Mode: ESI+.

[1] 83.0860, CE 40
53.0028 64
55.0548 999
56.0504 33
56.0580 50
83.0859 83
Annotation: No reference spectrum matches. No formula scored well. Precursor loses C2H4 to 55.0548. Low-mass fragments fit 55.0548 C4H7+. The spectrum may be mixed. Observed at 385 s.

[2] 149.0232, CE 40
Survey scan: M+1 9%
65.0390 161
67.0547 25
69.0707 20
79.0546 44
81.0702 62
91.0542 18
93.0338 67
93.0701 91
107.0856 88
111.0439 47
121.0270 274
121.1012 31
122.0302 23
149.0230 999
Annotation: The ion is C8H5O3+. Observed at 390 s.

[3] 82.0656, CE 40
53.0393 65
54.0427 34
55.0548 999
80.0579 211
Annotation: Ion formula probably C5H8N+. (p = 0.64). Observed at 387 s.
Assigned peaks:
m/z 53.0393 C4H5+ loss of CH3N
m/z 55.0548 C4H7+ loss of HCN

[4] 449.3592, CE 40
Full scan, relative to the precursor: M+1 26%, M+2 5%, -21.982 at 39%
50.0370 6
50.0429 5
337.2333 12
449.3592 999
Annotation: Ion formula probably C26H50NaO4+. This scan alone may not settle the call. Observed at 390 s.

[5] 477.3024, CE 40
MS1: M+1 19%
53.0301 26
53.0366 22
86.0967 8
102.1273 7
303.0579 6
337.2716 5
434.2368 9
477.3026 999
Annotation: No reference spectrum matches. No formula scored well. Low-mass fragments fit 102.1273 C6H16N+, 86.0967 C5H12N+. Observed at 386 s.

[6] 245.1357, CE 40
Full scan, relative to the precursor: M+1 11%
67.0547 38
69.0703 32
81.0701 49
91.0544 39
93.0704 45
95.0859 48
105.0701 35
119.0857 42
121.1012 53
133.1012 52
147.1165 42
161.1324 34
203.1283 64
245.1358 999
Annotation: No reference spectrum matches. No formula scored well. Low-mass fragments fit 161.1324 C12H17+, 147.1165 C11H15+, 133.1012 C10H13+, 121.1012 C9H13+, 119.0857 C9H11+, 105.0701 C8H9+, 95.0859 C7H11+, 93.0704 C7H9+, 91.0544 C7H7+, 81.0701 C6H9+, 69.0703 C5H9+, 67.0547 C5H7+. Observed at 384 s.

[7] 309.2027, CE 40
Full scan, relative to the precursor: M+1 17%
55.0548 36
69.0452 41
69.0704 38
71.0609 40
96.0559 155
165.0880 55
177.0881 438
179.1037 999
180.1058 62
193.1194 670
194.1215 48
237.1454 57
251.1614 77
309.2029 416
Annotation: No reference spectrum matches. Candidate ion formulas, none certain: C14H25N6O2+ 0.39. Low-mass fragments fit 96.0559 C4H6N3+. Observed at 389 s.

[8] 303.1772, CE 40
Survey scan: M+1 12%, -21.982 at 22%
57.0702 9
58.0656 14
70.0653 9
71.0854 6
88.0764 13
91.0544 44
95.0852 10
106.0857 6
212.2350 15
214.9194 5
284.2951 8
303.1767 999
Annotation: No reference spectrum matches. No formula scored well. Low-mass fragments fit 95.0852 C7H11+, 91.0544 C7H7+, 88.0764 C4H10NO+, 71.0854 C5H11+, 70.0653 C4H8N+, 58.0656 C3H8N+, 57.0702 C4H9+. Observed at 388 s.

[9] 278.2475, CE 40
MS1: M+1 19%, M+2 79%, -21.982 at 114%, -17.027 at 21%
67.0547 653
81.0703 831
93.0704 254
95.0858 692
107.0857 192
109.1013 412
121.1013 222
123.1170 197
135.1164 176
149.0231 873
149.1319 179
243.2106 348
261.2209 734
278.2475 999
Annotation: Ion formula probably C18H32NO+. (p = 0.88). Observed at 387 s.
Assigned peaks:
m/z 67.0547 C5H7+
m/z 81.0703 C6H9+
m/z 93.0704 C7H9+
m/z 95.0858 C7H11+
m/z 107.0857 C8H11+
m/z 109.1013 C8H13+
m/z 121.1013 C9H13+
m/z 123.1170 C9H15+
m/z 135.1164 C10H15+
m/z 149.1319 C11H17+
m/z 243.2106 C18H27+ loss of H2O + NH3
m/z 261.2209 C18H29O+ loss of NH3
m/z 278.2475 precursor

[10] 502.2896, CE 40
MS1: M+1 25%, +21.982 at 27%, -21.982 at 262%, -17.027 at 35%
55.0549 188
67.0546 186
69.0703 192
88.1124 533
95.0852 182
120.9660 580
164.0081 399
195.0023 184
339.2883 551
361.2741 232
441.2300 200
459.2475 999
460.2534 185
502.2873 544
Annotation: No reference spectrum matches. No formula scored well. Low-mass fragments fit 95.0852 C7H11+, 88.1124 C5H14N+, 69.0703 C5H9+, 67.0546 C5H7+. Observed at 386 s.

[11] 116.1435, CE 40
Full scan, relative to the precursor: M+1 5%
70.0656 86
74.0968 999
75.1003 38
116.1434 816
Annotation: C7H18N+; most likely C7H17N as [M+H]+. No structure assigned. Likely class: Organonitrogen compounds. (p = 0.89). Observed at 387 s.
Candidates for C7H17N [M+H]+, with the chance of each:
Butylisopropylamine, CCCCNC(C)C 17%
methanidyl(dipropyl)azanium, [CH2-][NH+](CCC)CCC 3%
other 80%
Assigned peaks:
m/z 74.0968 C4H12N+ loss of C3H6
m/z 116.1434 precursor

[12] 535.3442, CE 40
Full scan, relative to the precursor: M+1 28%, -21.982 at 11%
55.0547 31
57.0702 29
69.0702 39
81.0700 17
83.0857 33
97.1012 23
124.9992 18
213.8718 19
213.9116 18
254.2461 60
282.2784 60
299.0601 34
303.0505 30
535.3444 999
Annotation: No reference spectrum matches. No formula scored well. Low-mass fragments fit 97.1012 C7H13+, 83.0857 C6H11+, 81.0700 C6H9+, 69.0702 C5H9+, 57.0702 C4H9+, 55.0547 C4H7+. Observed at 385 s.

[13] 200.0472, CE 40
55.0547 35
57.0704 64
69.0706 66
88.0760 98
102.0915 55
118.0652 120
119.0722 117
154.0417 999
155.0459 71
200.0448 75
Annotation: Likely Fenclonine, NC(Cc1ccc(Cl)cc1)C(=O)O or a close isomer (C9H10ClNO2, [M+H]+). Likely class: Carboxylic acids and derivatives. (p = 0.74). Observed at 385 s.
Candidates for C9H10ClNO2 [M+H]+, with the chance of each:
Fenclonine, NC(Cc1ccc(Cl)cc1)C(=O)O 44%
other 56%
Assigned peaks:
m/z 57.0704 C4H9+
m/z 69.0706 C5H9+
m/z 118.0652 C8H8N+ loss of CH3ClO2
m/z 119.0722 C8H9N+•
m/z 154.0417 C8H9ClN+ loss of CH2O2

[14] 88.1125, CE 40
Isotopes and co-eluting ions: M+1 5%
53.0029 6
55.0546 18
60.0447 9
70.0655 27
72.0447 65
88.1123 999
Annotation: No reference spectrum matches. No formula scored well. Observed at 390 s.

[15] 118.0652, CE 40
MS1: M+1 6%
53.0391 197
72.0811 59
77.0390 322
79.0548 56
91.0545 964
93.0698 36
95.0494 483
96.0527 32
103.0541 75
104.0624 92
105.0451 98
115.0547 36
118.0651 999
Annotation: Ion formula probably C8H8N+. May be an in-source fragment. (p = 0.64). Observed at 387 s.
Assigned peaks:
m/z 53.0391 C4H5+ loss of C4H3N
m/z 77.0390 C6H5+ loss of C2H3N
m/z 79.0548 C6H7+ loss of C2HN
m/z 91.0545 C7H7+ loss of HCN

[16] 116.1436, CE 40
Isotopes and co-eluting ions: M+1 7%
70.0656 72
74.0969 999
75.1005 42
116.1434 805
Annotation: C7H18N+; most likely C7H17N as [M+H]+. No structure assigned. Likely class: Organonitrogen compounds. (p = 0.89). Observed at 384 s.
Candidates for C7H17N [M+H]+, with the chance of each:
Butylisopropylamine, CCCCNC(C)C 17%
methanidyl(dipropyl)azanium, [CH2-][NH+](CCC)CCC 3%
other 80%
Assigned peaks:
m/z 74.0969 C4H12N+ loss of C3H6
m/z 116.1434 precursor

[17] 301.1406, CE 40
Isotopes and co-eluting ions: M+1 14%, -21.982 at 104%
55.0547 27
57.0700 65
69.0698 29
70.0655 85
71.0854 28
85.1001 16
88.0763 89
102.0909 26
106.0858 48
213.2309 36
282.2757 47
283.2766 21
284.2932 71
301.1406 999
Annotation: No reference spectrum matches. No formula scored well. Low-mass fragments fit 106.0858 C4H12NO2+, 88.0763 C4H10NO+, 71.0854 C5H11+, 70.0655 C4H8N+, 69.0698 C5H9+, 57.0700 C4H9+, 55.0547 C4H7+. Observed at 385 s.

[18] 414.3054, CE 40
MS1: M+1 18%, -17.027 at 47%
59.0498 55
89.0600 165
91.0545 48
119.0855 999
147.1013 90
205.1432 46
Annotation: C19H44NO8+; most likely C19H40O8 as [M+NH4]+. No structure assigned. (p = 0.75). Observed at 388 s.
Assigned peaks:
m/z 59.0498 C3H7O+
m/z 89.0600 C4H9O2+
m/z 91.0545 C7H7+
m/z 119.0855 C9H11+
m/z 147.1013 C7H15O3+
m/z 205.1432 C10H21O4+

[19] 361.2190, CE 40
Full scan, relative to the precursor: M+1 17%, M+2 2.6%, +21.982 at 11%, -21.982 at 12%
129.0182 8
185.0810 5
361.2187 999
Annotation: C16H34NaO7+; most likely C16H34O7 as [M+Na]+. No structure assigned. Likely class: Organooxygen compounds. This ion alone may not settle the call. (p = 0.81). Observed at 384 s.
Assigned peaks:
m/z 129.0182 C5H5O4+
m/z 185.0810 C9H13O4+
m/z 361.2187 precursor

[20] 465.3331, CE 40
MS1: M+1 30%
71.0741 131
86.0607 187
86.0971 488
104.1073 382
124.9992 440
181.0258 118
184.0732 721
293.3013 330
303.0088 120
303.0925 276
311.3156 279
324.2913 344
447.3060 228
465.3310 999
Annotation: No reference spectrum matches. No formula scored well. Low-mass fragments fit 104.1073 C5H14NO+, 86.0971 C5H12N+, 86.0607 C4H8NO+. Observed at 389 s.

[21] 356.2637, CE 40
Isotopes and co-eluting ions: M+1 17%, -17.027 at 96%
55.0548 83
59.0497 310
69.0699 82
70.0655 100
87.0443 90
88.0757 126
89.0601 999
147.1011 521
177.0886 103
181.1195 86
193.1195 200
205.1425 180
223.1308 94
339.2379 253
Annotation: C16H38NO7+; most likely C16H34O7 as [M+NH4]+. No structure assigned. Likely class: Organooxygen compounds. (p = 0.87). Observed at 385 s.
Assigned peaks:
m/z 55.0548 C4H7+
m/z 59.0497 C3H7O+
m/z 69.0699 C5H9+
m/z 87.0443 C4H7O2+
m/z 89.0601 C4H9O2+
m/z 147.1011 C7H15O3+
m/z 339.2379 C16H35O7+ loss of NH3

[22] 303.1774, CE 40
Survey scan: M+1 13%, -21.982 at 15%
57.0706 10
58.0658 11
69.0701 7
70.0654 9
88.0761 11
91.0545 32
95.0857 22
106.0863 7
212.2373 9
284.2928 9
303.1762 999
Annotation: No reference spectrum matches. No formula scored well. Low-mass fragments fit 106.0863 C4H12NO2+, 95.0857 C7H11+, 91.0545 C7H7+, 88.0761 C4H10NO+, 70.0654 C4H8N+, 69.0701 C5H9+, 58.0658 C3H8N+, 57.0706 C4H9+. Observed at 385 s.

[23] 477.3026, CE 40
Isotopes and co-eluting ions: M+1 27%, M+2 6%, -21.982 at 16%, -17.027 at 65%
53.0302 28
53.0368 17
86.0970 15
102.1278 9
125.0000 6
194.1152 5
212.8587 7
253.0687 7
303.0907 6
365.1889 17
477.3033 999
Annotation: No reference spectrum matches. No formula scored well. Low-mass fragments fit 102.1278 C6H16N+, 86.0970 C5H12N+. Observed at 389 s.

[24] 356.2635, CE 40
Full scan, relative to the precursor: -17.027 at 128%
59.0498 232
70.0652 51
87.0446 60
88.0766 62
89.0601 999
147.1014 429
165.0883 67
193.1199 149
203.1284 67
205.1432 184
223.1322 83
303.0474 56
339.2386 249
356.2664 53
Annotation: C16H38NO7+; most likely C16H34O7 as [M+NH4]+. No structure assigned. (p = 0.86). Observed at 388 s.
Assigned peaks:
m/z 59.0498 C3H7O+
m/z 87.0446 C4H7O2+
m/z 89.0601 C4H9O2+
m/z 147.1014 C7H15O3+
m/z 339.2386 C16H35O7+ loss of NH3
m/z 356.2664 precursor

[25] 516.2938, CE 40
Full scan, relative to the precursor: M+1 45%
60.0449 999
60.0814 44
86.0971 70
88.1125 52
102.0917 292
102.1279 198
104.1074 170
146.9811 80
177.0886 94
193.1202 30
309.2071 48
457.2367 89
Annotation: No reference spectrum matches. No formula scored well. Low-mass fragments fit 104.1074 C5H14NO+, 102.1279 C6H16N+, 102.0917 C5H12NO+, 88.1125 C5H14N+, 86.0971 C5H12N+, 60.0449 C2H6NO+. Observed at 384 s.

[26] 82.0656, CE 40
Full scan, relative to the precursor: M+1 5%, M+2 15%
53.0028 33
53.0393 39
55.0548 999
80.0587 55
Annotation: Ion formula probably C5H8N+. (p = 0.64). Observed at 384 s.
Assigned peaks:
m/z 55.0548 C4H7+ loss of HCN

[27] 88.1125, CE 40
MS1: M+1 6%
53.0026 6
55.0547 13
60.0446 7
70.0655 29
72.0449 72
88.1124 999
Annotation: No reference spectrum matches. No formula scored well. Observed at 386 s.

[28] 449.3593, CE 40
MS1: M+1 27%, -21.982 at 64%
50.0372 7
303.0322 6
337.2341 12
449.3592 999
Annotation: Ion formula probably C26H50NaO4+. This scan alone may not settle the call. Observed at 387 s.

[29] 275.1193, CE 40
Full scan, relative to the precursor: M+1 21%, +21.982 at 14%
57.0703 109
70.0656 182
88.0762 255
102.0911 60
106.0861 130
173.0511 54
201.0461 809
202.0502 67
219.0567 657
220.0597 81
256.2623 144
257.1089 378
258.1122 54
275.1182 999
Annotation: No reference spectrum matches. No formula scored well. Precursor loses H2O to 257.1089, C4H8 to 219.0567. Low-mass fragments fit 106.0861 C4H12NO2+, 102.0911 C5H12NO+, 88.0762 C4H10NO+, 70.0656 C4H8N+, 57.0703 C4H9+. Observed at 385 s.

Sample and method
Species: Homo sapiens
Instrument: Thermo Q Exactive HF-X Orbitrap
Sample: strain: SNU-668 Erastin-resistant; material: gastric cancer cells; genotype: ESRP1 knockdown (shRNA); method: positive ion mode; treatment: Knockout; sample source: siESRP1_3
Project: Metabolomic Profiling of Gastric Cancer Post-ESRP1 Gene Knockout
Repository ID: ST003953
